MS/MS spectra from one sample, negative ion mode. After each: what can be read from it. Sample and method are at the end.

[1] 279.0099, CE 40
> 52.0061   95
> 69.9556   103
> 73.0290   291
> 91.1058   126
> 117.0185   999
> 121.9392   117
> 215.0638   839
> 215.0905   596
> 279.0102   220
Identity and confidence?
Unknown. The spectrum may be mixed. Retention time: 2.7 min.

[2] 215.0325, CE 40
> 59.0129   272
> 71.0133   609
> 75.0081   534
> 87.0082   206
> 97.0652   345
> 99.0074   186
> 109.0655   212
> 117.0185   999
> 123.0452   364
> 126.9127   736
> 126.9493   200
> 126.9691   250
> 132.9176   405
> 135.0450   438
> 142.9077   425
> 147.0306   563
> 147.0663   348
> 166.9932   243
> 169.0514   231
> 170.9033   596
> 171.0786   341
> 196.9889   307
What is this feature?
Tentative composition C5H12O7P-. Possibly formed in the source. Some main peaks are unassigned, so the spectrum may be mixed. The spectrum may be mixed. Retention time: 2.7 min.

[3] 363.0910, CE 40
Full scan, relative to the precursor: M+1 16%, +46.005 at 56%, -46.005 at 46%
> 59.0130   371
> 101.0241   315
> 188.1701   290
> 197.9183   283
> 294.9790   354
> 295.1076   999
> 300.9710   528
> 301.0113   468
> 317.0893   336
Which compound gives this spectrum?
The ion is C12H20NaO11-. This ion alone may not settle the call. Some main peaks are unassigned, so the spectrum may be mixed. Retention time: 2.7 min.

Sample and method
Organism: Triticum aestivum
Instrument: Thermo Q Exactive HF-X Orbitrap
Sample: material: grain; strain: Zhoumai 22; method: negative polarity, C18; extract: 80% methanol; sample source: wheat grains; chromatography: Reversed phase; Thermo Hypersil GOLD C18 (100 x 2.1mm, 1.9um)
Study: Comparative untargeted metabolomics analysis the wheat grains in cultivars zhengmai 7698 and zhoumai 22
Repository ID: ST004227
